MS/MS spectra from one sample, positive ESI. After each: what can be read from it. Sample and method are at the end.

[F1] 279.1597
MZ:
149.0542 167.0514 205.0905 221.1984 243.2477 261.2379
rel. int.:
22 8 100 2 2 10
C16H23O4+; most likely C16H22O4 as [M+H]+. No structure assigned. Much of the strong signal is not assigned to this ion. tR 739 s.

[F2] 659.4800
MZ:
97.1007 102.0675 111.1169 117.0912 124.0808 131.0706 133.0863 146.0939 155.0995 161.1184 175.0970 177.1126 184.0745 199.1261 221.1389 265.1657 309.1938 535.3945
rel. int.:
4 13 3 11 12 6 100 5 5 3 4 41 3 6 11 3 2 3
Fragments with one fitting formula: 133.0863 C6H13O3+, 131.0706 C6H11O3+, 117.0912 C6H13O2+. tR 609 s.

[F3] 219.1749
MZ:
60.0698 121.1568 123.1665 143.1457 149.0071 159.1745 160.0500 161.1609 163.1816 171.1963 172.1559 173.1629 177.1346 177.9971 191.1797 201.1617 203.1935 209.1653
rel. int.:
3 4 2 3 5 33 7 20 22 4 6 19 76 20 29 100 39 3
Losses from the precursor: CO to 191.1797. tR 665 s.

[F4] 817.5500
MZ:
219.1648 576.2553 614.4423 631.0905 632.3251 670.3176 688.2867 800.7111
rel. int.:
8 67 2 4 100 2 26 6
Tentative composition C48H73N4O7+. A better scan would help confirm this. tR 724 s.

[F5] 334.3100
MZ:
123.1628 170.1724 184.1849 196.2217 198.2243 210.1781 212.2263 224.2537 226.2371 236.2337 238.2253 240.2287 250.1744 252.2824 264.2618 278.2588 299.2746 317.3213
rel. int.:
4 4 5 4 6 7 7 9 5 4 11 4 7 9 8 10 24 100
Tentative composition C22H40NO+. A better scan would help confirm this. Much of the strong signal is not assigned to this ion. tR 625 s.

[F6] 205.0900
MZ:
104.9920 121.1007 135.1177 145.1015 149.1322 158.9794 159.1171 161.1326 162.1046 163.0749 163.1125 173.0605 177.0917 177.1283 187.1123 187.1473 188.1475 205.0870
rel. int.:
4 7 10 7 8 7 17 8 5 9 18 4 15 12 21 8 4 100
Unknown. tR 647 s.

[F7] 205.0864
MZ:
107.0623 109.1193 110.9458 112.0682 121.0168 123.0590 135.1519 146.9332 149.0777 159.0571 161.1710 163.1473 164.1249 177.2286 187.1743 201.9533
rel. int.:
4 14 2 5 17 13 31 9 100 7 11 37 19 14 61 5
Tentative composition C12H13O3+. A better scan would help confirm this. Much of the strong signal is not assigned to this ion. tR 690 s.

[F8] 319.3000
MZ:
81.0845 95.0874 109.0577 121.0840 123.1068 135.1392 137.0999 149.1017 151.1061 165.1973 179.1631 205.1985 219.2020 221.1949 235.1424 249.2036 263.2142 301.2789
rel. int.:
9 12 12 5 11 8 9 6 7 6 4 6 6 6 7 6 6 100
Composition C22H39O+; not identified further. A better scan would help confirm this. Much of the strong signal is not assigned to this ion. tR 716 s.

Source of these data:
MS platform: LTQ Velos ETD
Method: LC-MS/MS lipidomics, positive mode
Run type: pooled QC
Dataset: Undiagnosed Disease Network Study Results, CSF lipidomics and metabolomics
